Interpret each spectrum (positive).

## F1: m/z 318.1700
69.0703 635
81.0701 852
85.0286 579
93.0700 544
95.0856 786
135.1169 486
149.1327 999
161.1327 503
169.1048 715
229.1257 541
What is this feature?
Ranked ion formulas (unconfirmed): C18H24NO4+ 0.49. By mass alone: 161.1327 C12H17+, 149.1327 C11H17+, 135.1169 C10H15+, 95.0856 C7H11+, 93.0700 C7H9+, 85.0286 C4H5O2+, 81.0701 C6H9+, 69.0703 C5H9+. Retention 3.7 min.

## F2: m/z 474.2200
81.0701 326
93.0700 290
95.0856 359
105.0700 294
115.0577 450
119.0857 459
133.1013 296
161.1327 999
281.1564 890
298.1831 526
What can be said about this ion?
By mass alone: 161.1327 C12H17+, 133.1013 C10H13+, 119.0857 C9H11+, 105.0700 C8H9+, 95.0856 C7H11+, 93.0700 C7H9+, 81.0701 C6H9+. Retention 3.7 min.

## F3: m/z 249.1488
81.0701 439 C6H9+
93.0700 999 C7H9+
95.0857 400 C7H11+
107.0857 517 C8H11+
119.0857 457 C9H11+
121.0649 458 C8H9O+
121.1013 695 C9H13+
135.1169 422 C10H15+
207.1019 631 C12H15O3+
231.1407 415
Which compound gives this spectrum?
C15H21O3+; most likely C15H20O3 as [M+H]+. No structure assigned. Retention 3.7 min.

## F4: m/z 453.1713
95.0858 56 C7H11+
199.0215 254 C6H8NaO6+
215.1413 104 C13H20NaO+
217.0324 424 C6H10NaO7+
237.1485 70 C14H21O3+
259.1306 361 C14H20NaO3+
277.1402 999 C14H22NaO4+
277.1759 217
278.1439 62
453.1717 227 C20H30NaO10+ precursor
Identity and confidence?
Tentative composition C20H30NaO10+. A better scan would help confirm this. Retention 3.7 min.

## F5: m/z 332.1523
76.0219 109 C2H6NS+
81.0701 73 C6H9+
107.0857 75 C8H11+
109.1013 198 C8H13+
118.0322 119 C4H8NOS+
122.0272 999 C3H8NO2S+
130.0500 61 C5H8NO3+
133.1013 109 C10H13+
146.0272 106 C5H8NO2S+
164.0378 452 C5H10NO3S+
Best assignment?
C15H26NO5S+; most likely C15H25NO5S as [M+H]+. No structure assigned. A better scan would help confirm this. Retention 3.8 min.

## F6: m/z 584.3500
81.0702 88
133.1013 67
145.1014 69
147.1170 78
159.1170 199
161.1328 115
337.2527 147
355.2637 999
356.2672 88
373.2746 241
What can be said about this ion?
By mass alone: 161.1328 C12H17+, 159.1170 C12H15+, 147.1170 C11H15+, 145.1014 C11H13+, 133.1013 C10H13+, 81.0702 C6H9+. Retention 3.8 min.

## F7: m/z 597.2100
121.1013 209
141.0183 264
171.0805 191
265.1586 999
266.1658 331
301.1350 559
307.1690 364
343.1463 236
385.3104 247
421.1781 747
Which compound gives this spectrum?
Ranked ion formulas (unconfirmed): C21H38N2NaO16+ 0.11. Neutral losses: C6H8O6 to 421.1781. By mass alone: 121.1013 C9H13+. Retention 3.8 min.

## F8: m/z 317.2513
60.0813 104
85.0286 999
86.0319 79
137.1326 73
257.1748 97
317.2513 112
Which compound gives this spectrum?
Composition C17H34NO4+; not identified further. What was isolated is the M+1 isotope of that ion. Retention 3.8 min.

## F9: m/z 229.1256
85.0108 195 C4H5S+
87.0265 66 C4H7S+
99.0264 62 C5H7S+
127.0213 215 C6H7OS+
145.0319 117 C6H9O2S+
147.1170 72 C11H15+
169.1048 999 C10H17S+
183.1204 146 C11H19S+
211.1153 100 C12H19OS+
229.1256 462 C12H21O2S+ precursor
What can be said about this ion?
Tentative composition C12H21O2S+. Retention 3.9 min.

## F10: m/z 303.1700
85.0286 380 C4H5O2+
98.9754 67
166.0864 167 C9H12NO2+
180.1021 78 C10H14NO2+
188.0707 75 C11H10NO2+
209.1175 118 C12H17O3+
243.1492 956 C15H19N2O+
244.1525 72
251.0677 127
303.1698 999 C17H23N2O3+ precursor
Identity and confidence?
C17H23N2O3+; most likely C17H22N2O3 as [M+H]+. No structure assigned. A better scan would help confirm this. Retention 3.9 min.
Chance of each structure for C17H22N2O3 [M+H]+: 29% CCC1=C(C)C(=O)NC1=Cc1[nH]c(C)c(CCC(=O)O)c1C | 3% CCC1=C(CC)C(=Cc2[nH]cc(CCC(=O)O)c2C)NC1=O | 68% not listed

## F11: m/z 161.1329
57.0705 103 C4H9+
81.0702 112 C6H9+
91.0544 240 C7H7+
100.0758 246
105.0336 811
105.0700 395 C8H9+
118.0653 217
119.0857 631 C9H11+
133.1013 336 C10H13+
161.1328 999 C12H17+ precursor
Which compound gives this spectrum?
Tentative composition C12H17+. Retention 3.9 min.

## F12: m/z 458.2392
81.0702 554 C6H9+
87.0443 333 C4H7O2+
93.0701 574 C7H9+
95.0857 705 C7H11+
107.0857 317 C8H11+
135.1170 999 C10H15+
137.1327 321 C10H17+
187.1484 706 C14H19+
229.1591 315 C16H21O+
247.1696 707 C16H23O2+
What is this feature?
Tentative composition C22H36NO9+. Retention 4.0 min.

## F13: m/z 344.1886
67.0547 304 C5H7+
79.0546 366 C6H7+
81.0702 526 C6H9+
88.0396 348 C3H6NO2+
93.0701 582 C7H9+
95.0857 423 C7H11+
107.0857 461 C8H11+
121.1014 429 C9H13+
163.1485 999 C12H19+
344.1898 405 C17H30NO4S+ precursor
Which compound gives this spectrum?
C17H30NO4S+; most likely C17H29NO4S as [M+H]+. No structure assigned. Retention 4.0 min.

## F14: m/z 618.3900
60.0814 151 C3H10N+
69.0704 78 C5H9+
83.0858 71 C6H11+
85.0287 999 C4H5O2+
95.0859 47 C7H11+
97.1015 53 C7H13+
144.1023 49 C7H14NO2+
424.3433 148 C25H46NO4+
442.3536 459 C25H48NO5+
618.3856 228 C31H56NO11+ precursor
Identity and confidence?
C31H56NO11+; most likely C31H55NO11 as [M+H]+. No structure assigned. Retention 4.1 min.

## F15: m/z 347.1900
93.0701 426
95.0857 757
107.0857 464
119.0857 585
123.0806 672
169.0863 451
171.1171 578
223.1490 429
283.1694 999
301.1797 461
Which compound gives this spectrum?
By mass alone: 171.1171 C13H15+, 119.0857 C9H11+, 107.0857 C8H11+, 95.0857 C7H11+, 93.0701 C7H9+. Retention 4.1 min.

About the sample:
Species: Homo sapiens
Mass spectrometer: Q Exactive
Method: C18 positive ESI, Q Exactive
Clinical group: healthy
Extract: methanol
Material: urine
Project: Amerindians UrbanizationGradient
